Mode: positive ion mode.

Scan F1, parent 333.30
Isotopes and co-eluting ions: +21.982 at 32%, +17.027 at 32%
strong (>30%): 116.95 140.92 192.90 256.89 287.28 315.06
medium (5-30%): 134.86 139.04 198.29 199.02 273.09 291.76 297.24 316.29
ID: Ion formula probably C19H41O4+. The call may need more than this one scan. Retention 3243 s. Collision energy 35.

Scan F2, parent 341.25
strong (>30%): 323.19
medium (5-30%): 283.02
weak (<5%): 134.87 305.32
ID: Ion formula probably C23H33O2+. The call may need more than this one scan. Retention 3259 s. Collision energy 35.

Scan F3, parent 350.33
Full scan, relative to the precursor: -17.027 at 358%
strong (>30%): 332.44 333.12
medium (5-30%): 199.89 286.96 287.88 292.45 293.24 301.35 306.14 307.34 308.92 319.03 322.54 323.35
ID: Ion formula probably C19H44NO4+. The call may need more than this one scan. Retention 3276 s. Collision energy 35.

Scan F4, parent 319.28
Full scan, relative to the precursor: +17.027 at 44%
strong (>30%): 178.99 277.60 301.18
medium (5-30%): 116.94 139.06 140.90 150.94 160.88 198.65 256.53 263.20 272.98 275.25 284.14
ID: Ion formula probably C18H39O4+. The call may need more than this one scan. Retention 3280 s. Collision energy 35.

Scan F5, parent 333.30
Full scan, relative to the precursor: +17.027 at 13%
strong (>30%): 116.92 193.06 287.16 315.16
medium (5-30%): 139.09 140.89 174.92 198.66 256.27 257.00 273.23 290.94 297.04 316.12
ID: Ion formula probably C19H41O4+. The call may need more than this one scan. Retention 3318 s. Collision energy 35.

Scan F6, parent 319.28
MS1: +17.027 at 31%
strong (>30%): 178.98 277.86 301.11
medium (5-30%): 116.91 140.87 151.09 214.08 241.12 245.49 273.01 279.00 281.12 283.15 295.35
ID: Ion formula probably C18H39O4+. The call may need more than this one scan. Retention 3318 s. Collision energy 35.

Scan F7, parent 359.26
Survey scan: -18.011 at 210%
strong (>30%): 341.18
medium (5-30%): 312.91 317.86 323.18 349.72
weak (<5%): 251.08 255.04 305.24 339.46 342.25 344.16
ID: Ion formula probably C23H35O3+. The call may need more than this one scan. Retention 3330 s. Collision energy 35.

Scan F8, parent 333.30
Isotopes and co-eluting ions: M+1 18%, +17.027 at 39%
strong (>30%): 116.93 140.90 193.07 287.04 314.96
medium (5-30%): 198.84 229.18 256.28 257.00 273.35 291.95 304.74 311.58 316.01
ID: Ion formula probably C19H41O4+. The call may need more than this one scan. Retention 3345 s. Collision energy 35.

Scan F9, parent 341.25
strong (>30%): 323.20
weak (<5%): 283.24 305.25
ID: Ion formula probably C23H33O2+. The call may need more than this one scan. Retention 3355 s. Collision energy 35.

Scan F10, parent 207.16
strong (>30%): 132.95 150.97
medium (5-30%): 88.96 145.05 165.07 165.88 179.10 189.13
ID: Ion formula probably C10H23O4+. The call may need more than this one scan. Retention 3392 s. Collision energy 35.

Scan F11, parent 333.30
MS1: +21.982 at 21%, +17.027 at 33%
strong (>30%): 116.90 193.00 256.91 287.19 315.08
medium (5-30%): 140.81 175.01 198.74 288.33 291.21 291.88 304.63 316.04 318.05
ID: Ion formula probably C19H41O4+. The call may need more than this one scan. Retention 3396 s. Collision energy 35.

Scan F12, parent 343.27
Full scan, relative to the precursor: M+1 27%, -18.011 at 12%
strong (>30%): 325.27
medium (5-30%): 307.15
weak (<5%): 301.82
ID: Ion formula probably C20H39O2S+. The call may need more than this one scan. Retention 3410 s. Collision energy 35.

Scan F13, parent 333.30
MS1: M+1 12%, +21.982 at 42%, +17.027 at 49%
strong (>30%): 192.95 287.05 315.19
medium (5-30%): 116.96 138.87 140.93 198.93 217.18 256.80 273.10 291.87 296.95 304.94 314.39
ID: Ion formula probably C19H41O4+. The call may need more than this one scan. Retention 3421 s. Collision energy 35.

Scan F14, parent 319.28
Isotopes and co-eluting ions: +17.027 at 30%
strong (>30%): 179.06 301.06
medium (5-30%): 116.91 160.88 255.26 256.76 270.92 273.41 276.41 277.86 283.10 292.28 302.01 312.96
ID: Ion formula probably C18H39O4+. The call may need more than this one scan. Retention 3450 s. Collision energy 35.

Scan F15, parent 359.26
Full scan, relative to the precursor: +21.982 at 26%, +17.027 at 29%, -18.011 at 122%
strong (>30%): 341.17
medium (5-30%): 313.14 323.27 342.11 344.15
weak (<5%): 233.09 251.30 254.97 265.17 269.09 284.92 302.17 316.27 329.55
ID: Ion formula probably C23H35O3+. The call may need more than this one scan. Retention 3480 s. Collision energy 35.

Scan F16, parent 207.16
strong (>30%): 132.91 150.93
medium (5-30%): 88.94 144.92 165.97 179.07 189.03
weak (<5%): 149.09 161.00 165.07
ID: Ion formula probably C10H23O4+. The call may need more than this one scan. The spectrum may be mixed. Retention 3492 s. Collision energy 35.

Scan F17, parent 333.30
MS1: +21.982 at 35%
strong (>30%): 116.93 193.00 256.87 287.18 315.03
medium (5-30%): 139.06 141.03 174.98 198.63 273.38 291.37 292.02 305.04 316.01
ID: Ion formula probably C19H41O4+. The call may need more than this one scan. Retention 3498 s. Collision energy 35.

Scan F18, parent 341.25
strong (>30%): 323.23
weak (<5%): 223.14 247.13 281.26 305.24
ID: Ion formula probably C23H33O2+. The call may need more than this one scan. Confidence 0.76. Retention 3512 s. Collision energy 35.

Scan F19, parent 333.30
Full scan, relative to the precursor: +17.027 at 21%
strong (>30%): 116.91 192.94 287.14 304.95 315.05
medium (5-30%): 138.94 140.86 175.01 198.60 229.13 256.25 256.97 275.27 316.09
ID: Ion formula probably C19H41O4+. The call may need more than this one scan. Retention 3521 s. Collision energy 35.

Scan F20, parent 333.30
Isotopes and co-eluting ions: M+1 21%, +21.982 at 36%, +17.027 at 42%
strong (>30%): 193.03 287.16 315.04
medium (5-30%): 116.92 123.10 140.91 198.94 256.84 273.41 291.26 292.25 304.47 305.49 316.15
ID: Ion formula probably C19H41O4+. The call may need more than this one scan. Retention 3577 s. Collision energy 35.

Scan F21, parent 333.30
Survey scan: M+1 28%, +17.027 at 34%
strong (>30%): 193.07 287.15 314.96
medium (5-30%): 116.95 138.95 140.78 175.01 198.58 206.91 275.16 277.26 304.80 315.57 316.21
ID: Ion formula probably C19H41O4+. The call may need more than this one scan. Retention 3630 s. Collision energy 35.

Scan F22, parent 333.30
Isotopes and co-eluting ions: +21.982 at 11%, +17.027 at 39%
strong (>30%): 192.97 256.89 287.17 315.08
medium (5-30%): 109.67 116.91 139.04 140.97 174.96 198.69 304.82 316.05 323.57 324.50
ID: Ion formula probably C19H41O4+. The call may need more than this one scan. Retention 3653 s. Collision energy 35.

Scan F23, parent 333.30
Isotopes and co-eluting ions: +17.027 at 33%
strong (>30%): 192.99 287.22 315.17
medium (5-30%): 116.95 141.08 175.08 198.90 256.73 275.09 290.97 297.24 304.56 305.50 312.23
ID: Ion formula probably C19H41O4+. The call may need more than this one scan. Retention 3702 s. Collision energy 35.

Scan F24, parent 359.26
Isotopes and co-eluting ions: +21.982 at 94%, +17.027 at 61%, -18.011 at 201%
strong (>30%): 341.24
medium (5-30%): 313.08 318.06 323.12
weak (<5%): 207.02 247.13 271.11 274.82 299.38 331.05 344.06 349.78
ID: Ion formula probably C23H35O3+. The call may need more than this one scan. Retention 3730 s. Collision energy 35.

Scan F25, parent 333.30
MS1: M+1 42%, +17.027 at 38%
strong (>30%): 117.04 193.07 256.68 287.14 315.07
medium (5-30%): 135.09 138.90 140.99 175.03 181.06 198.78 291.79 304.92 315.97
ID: Ion formula probably C19H41O4+. The call may need more than this one scan. Retention 3755 s. Collision energy 35.

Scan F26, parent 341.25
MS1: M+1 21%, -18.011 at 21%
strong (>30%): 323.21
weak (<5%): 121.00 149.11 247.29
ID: Ion formula probably C23H33O2+. The call may need more than this one scan. Retention 3797 s. Collision energy 35.

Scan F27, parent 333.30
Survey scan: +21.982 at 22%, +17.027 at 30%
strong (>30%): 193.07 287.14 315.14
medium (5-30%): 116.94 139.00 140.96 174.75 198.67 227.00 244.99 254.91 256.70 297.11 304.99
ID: Ion formula probably C19H41O4+. The call may need more than this one scan. Retention 3806 s. Collision energy 35.

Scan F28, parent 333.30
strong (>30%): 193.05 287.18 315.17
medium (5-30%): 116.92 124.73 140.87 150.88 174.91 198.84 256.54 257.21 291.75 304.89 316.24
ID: Ion formula probably C19H41O4+. The call may need more than this one scan. Retention 3829 s. Collision energy 35.

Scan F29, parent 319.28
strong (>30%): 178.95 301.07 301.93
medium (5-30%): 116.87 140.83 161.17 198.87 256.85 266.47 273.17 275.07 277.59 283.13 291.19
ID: Ion formula probably C18H39O4+. The call may need more than this one scan. Retention 3843 s. Collision energy 35.

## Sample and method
Mass spectrometer: LTQ-FT (Thermo Fisher Scientific)
Sample: a blank or control run
Study: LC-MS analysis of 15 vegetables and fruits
